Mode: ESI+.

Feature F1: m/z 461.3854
Mz=91.049 | intensity=5;
Mz=95.084 | intensity=5;
Mz=107.085 | intensity=7 | ann=C8H11+;
Mz=109.099 | intensity=7;
Mz=353.326 | intensity=6;
Mz=371.333 | intensity=24 | ann=C26H43O+ (loss of H10O5);
Mz=372.347 | intensity=5;
Mz=387.324 | intensity=7;
Mz=389.346 | intensity=100 | ann=C26H45O2+ (loss of H8O4);
Mz=390.344 | intensity=27;
Mz=391.342 | intensity=5 | ann=C22H47O5+ (loss of C4H6O);
Mz=407.355 | intensity=16 | ann=C26H47O3+ (loss of 3 H2O);
Mz=408.352 | intensity=5
-> Likely formula C26H52O6 ([M+H]+, ion C26H53O6+). Confidence 0.83. Retention time: 20.7 min.

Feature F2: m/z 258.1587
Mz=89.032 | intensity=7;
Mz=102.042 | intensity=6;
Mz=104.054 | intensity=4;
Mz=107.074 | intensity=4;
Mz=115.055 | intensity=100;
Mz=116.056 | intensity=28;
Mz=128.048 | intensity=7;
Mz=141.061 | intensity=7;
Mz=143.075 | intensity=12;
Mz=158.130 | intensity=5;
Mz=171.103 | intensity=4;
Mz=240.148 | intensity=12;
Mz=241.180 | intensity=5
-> Neutral losses: H2O to 240.148. Candidate ion formulas, none certain: C15H20N3O+ 0.21. Retention time: 20.5 min.

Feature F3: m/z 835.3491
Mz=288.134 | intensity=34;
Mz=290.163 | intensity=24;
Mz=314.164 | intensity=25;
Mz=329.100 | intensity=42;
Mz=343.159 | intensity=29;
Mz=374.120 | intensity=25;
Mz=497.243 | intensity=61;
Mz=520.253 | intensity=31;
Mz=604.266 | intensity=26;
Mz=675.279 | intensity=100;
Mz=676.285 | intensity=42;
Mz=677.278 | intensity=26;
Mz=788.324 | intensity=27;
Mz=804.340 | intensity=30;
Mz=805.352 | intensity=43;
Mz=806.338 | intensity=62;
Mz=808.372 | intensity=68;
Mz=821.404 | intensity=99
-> Not annotated. Retention time: 21.1 min.

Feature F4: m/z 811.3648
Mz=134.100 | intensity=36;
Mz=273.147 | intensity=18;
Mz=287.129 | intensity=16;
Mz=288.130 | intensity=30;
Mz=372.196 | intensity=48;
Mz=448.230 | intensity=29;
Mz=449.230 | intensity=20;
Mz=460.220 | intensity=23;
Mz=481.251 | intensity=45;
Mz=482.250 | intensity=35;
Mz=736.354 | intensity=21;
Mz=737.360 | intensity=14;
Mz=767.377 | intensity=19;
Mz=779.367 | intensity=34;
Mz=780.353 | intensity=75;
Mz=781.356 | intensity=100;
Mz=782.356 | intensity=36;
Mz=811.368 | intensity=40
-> Neutral losses: CH2O to 781.356, CO2 to 767.377, C2H2O3 to 737.360. Retention time: 21.0 min.

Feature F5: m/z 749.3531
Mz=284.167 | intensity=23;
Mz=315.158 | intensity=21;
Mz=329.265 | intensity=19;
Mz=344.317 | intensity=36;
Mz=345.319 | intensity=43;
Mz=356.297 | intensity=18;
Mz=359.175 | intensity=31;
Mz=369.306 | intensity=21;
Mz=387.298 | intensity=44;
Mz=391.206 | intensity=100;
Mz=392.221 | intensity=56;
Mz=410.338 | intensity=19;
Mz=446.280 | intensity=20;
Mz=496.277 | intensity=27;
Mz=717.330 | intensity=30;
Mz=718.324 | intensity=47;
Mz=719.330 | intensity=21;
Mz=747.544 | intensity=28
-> Neutral losses: CH4O to 717.330. Retention time: 20.3 min.

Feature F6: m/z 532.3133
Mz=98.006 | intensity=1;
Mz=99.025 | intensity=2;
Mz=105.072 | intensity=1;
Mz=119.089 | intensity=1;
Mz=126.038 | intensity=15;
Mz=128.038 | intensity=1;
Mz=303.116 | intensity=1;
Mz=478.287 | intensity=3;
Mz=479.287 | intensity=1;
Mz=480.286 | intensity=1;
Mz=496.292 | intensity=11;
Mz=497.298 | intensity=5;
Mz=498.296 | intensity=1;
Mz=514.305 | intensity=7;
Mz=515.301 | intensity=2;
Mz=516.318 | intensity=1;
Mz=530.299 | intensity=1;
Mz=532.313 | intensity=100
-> Neutral losses: H2O to 514.305, 2 H2O to 496.292. Retention time: 20.8 min.

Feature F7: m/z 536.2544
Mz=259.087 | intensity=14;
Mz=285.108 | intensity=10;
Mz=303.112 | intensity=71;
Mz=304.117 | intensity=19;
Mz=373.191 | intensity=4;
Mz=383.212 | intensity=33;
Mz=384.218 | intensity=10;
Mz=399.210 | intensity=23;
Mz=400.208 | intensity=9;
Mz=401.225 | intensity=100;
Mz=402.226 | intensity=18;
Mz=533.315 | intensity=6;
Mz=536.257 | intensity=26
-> Candidate ion formulas, none certain: C27H38NO10+ 0.47. Retention time: 20.9 min.

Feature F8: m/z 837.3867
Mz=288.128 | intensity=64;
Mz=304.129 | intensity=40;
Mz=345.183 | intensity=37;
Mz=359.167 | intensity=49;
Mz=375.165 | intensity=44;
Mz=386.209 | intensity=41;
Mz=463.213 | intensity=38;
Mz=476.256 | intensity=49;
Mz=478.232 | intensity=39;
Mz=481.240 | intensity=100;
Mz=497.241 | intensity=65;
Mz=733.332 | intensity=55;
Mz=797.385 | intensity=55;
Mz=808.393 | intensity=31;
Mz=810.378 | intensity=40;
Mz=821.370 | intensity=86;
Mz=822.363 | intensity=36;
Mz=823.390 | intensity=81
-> Neutral losses: HCN to 810.378. Retention time: 20.3 min.

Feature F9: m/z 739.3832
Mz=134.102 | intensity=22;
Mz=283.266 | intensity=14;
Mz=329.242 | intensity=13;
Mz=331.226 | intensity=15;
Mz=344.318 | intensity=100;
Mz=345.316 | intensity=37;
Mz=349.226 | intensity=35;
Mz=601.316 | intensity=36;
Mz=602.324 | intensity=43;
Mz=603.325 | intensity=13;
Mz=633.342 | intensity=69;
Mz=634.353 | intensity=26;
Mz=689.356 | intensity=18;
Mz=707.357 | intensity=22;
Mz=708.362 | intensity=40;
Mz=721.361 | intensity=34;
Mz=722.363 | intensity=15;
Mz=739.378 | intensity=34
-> Neutral losses: CH4O to 707.357. Retention time: 20.4 min.

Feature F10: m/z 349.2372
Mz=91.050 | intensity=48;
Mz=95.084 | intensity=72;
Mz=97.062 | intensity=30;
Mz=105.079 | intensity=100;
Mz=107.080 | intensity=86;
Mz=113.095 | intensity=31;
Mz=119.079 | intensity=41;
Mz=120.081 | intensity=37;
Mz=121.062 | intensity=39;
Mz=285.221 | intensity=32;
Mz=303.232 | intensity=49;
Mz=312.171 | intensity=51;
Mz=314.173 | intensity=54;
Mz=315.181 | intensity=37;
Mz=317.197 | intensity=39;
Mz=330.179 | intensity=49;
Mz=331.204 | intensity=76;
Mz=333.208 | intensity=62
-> Neutral losses: CH2O2 to 303.232, CH2O2 + H2O to 285.221. Small ions: 107.080 C3H11N2O2+. Candidate ion formulas, none certain: C17H29N6O2+ 0.18. Retention time: 20.5 min.

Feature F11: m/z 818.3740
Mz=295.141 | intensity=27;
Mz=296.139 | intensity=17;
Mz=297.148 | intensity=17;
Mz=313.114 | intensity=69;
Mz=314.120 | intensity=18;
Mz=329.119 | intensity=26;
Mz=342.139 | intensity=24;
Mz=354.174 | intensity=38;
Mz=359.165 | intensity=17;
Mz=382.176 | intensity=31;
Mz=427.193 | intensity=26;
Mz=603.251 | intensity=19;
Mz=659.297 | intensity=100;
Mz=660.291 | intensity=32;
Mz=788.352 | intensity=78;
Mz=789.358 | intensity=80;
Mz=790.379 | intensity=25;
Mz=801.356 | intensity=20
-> Neutral losses: CO to 790.379. Retention time: 20.9 min.

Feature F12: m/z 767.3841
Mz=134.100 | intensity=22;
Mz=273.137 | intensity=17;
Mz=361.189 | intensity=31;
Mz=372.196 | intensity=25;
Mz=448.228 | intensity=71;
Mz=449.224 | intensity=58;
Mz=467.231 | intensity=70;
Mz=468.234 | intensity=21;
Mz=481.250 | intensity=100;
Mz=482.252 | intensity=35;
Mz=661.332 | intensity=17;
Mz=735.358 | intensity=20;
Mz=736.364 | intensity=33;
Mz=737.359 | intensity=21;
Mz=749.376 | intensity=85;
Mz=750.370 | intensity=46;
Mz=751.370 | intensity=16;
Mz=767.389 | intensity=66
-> Neutral losses: H2O to 749.376, CH4O to 735.358. Retention time: 21.0 min.

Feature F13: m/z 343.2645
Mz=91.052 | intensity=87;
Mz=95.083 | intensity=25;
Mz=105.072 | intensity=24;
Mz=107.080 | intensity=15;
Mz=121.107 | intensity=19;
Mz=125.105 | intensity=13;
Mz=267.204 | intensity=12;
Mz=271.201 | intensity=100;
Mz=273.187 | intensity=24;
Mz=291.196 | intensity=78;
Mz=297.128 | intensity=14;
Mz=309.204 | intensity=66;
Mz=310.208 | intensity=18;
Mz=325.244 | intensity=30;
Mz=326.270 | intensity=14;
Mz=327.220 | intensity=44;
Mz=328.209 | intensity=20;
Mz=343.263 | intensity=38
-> Unknown. Retention time: 21.1 min.

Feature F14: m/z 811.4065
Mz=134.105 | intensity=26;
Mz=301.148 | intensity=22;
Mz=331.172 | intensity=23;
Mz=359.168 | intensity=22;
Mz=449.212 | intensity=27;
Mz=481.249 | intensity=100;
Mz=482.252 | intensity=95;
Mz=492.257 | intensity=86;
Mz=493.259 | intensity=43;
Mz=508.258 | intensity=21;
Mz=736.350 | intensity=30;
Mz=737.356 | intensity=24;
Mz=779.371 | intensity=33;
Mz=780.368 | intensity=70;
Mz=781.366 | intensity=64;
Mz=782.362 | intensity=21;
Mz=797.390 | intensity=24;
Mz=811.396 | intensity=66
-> Neutral losses: CH5N to 780.368. Retention time: 20.8 min.

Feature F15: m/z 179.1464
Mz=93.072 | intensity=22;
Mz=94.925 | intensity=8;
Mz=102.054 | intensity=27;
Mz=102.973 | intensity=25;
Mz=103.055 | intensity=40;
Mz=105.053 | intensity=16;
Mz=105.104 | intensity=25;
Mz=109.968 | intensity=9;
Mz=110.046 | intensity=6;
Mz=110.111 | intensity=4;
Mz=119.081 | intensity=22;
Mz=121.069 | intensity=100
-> No confident match or formula. Retention time: 20.9 min.

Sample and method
Organism: Micromonospora aurantiaca
Acquired on: micrOTOF-Q II
Study design: Marine bacterial isolates were grown in A1 liquid medium and extracted with ethyl acetate for molecular networking. The runs cover different isolates plus a medium control.
Preparation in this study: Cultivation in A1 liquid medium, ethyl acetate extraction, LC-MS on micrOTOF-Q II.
Sample: extract: ethyl acetate; medium: A1 liquid medium; material: culture extract
Project: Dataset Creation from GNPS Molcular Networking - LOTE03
Tags: Marine, Bacteria
